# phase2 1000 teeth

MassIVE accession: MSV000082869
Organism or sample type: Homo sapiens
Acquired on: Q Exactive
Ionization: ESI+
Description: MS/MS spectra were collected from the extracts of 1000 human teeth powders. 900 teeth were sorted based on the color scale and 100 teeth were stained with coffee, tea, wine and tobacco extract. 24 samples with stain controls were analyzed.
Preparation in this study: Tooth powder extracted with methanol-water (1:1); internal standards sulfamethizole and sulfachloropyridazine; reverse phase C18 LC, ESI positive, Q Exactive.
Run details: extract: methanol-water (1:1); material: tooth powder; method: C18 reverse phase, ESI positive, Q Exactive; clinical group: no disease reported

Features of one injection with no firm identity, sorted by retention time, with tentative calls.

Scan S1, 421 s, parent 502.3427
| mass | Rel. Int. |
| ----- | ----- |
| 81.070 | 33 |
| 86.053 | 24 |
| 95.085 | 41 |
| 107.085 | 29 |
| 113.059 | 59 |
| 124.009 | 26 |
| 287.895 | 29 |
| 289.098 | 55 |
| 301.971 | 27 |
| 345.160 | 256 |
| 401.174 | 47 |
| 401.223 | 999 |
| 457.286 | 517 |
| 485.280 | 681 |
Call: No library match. No formula scored well. Precursor loses C2H7N to 457.286. Fragments with one fitting formula: 113.059 C6H9O2+.

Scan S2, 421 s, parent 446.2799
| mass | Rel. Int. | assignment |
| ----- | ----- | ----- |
| 91.054 | 110 | C7H7+ |
| 113.060 | 36 | C6H9O2+ |
| 119.086 | 34 | C9H11+ |
| 135.079 | 36 | C9H11O+ |
| 239.105 | 33 | C16H15O2+ |
| 241.122 | 47 | C16H17O2+ |
| 283.168 | 121 | C19H23O2+ |
| 298.191 | 36 | C17H29ClNO+ |
| 323.291 | 40 |  |
| 354.219 | 180 | C20H33ClNO2+ (loss of C7H8) |
| 389.210 | 39 | C23H32ClNO2+• |
| 401.287 | 38 |  |
| 431.257 | 92 | C26H38ClNO2+• |
| 446.280 | 999 | C27H41ClNO2+ precursor |
Call: Tentative composition C27H41ClNO2+.
Structure candidates for C27H41ClNO2 [M]+, most likely first: Strepthonium A, CC(C)(C)CC(C)(C)c1ccc(OCCOCC[N+](C)(C)Cc2ccccc2)c(Cl)c1 0.13; not listed 0.87

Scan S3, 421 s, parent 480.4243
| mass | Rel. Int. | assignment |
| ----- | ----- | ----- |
| 83.086 | 76 | C6H11+ |
| 85.101 | 134 | C6H13+ |
| 89.060 | 999 |  |
| 97.101 | 72 | C7H13+ |
| 107.070 | 29 |  |
| 111.117 | 29 |  |
| 133.086 | 636 |  |
| 151.096 | 28 |  |
| 177.112 | 132 |  |
| 195.122 | 34 |  |
| 239.148 | 241 | C10H23O6+ |
| 313.309 | 30 |  |
| 462.356 | 35 |  |
| 463.398 | 344 | C26H55O6+ (loss of NH3) |
Call: Tentatively 2-[2-[2-[2-(2-hexadecoxyethoxy)ethoxy]ethoxy]ethoxy]ethanol, CCCCCCCCCCCCCCCCOCCOCCOCCOCCOCCO or a related isomer (C26H54O6, [M+NH4]+). Class: Organooxygen compounds.
Structure candidates for C26H54O6 [M+NH4]+, most likely first: 2-[2-[2-[2-(2-hexadecoxyethoxy)ethoxy]ethoxy]ethoxy]ethanol, CCCCCCCCCCCCCCCCOCCOCCOCCOCCOCCO 0.69; not listed 0.31

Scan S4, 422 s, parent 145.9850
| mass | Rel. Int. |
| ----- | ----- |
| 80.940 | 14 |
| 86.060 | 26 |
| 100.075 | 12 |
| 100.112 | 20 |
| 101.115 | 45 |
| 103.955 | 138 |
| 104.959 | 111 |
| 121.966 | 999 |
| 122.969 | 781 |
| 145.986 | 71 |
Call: Likely inorganic or metal-containing ion.

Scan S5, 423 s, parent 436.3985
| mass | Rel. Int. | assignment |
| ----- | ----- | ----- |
| 83.086 | 50 | C6H11+ |
| 85.101 | 198 | C6H13+ |
| 89.060 | 999 |  |
| 95.085 | 49 | C7H11+ |
| 97.101 | 37 |  |
| 107.070 | 110 | C4H11O3+ |
| 109.101 | 36 |  |
| 133.086 | 442 |  |
| 151.096 | 44 | C6H15O4+ |
| 177.111 | 82 |  |
| 195.122 | 341 | C8H19O5+ |
| 391.301 | 121 |  |
| 401.342 | 101 |  |
| 419.372 | 351 | C24H51O5+ (loss of NH3) |
Call: Likely 2-[2-[2-(2-hexadecoxyethoxy)ethoxy]ethoxy]ethanol, CCCCCCCCCCCCCCCCOCCOCCOCCOCCO or a close isomer (C24H50O5, [M+NH4]+).
Structure candidates for C24H50O5 [M+NH4]+, most likely first: 2-[2-[2-(2-hexadecoxyethoxy)ethoxy]ethoxy]ethanol, CCCCCCCCCCCCCCCCOCCOCCOCCOCCO 0.72; not listed 0.28

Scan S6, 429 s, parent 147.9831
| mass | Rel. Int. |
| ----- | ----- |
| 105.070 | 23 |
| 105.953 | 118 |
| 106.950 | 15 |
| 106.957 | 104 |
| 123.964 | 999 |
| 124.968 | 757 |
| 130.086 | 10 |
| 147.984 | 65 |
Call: Likely inorganic or metal-containing ion.

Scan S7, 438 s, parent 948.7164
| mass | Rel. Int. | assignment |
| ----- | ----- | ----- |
| 85.101 | 160 | C6H13+ |
| 87.044 | 159 | C4H7O2+ |
| 89.060 | 999 | C4H9O2+ |
| 97.101 | 74 | C7H13+ |
| 111.117 | 29 |  |
| 117.091 | 107 | C6H13O2+ |
| 131.070 | 26 |  |
| 133.085 | 500 | C6H13O3+ |
| 175.096 | 25 |  |
| 177.112 | 166 | C8H17O4+ |
| 297.710 | 21 |  |
| 378.200 | 22 |  |
| 447.345 | 27 |  |
| 450.733 | 23 |  |
Call: Ion C48H102NO16+, likely [M+NH4]+ of C48H98O16; structure open.
Structure candidates for C48H98O16 [M+NH4]+, most likely first: CCCCCCCCCCCCCCCCCCOCCOCCOCCOCCOCCOCCOCCOCCOCCOCCOCCOCCOCCOCCOCCO 0.48; not listed 0.52

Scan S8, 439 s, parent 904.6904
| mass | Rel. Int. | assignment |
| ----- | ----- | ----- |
| 83.086 | 57 | C6H11+ |
| 85.101 | 166 | C6H13+ |
| 87.044 | 132 | C4H7O2+ |
| 89.059 | 999 | C4H9O2+ |
| 97.101 | 93 | C7H13+ |
| 99.117 | 18 |  |
| 111.116 | 49 | C8H15+ |
| 117.091 | 103 | C6H13O2+ |
| 125.132 | 18 |  |
| 131.070 | 46 | C6H11O3+ |
| 133.086 | 555 | C6H13O3+ |
| 177.112 | 126 | C8H17O4+ |
| 221.137 | 18 |  |
| 341.342 | 17 |  |
Call: Ion C46H98NO15+, likely [M+NH4]+ of C46H94O15; structure open. Class: Organooxygen compounds.
Structure candidates for C46H94O15 [M+NH4]+, most likely first: CCCCCCCCCCCCCCCCCCOCCOCCOCCOCCOCCOCCOCCOCCOCCOCCOCCOCCOCCOCCO 0.48; not listed 0.52
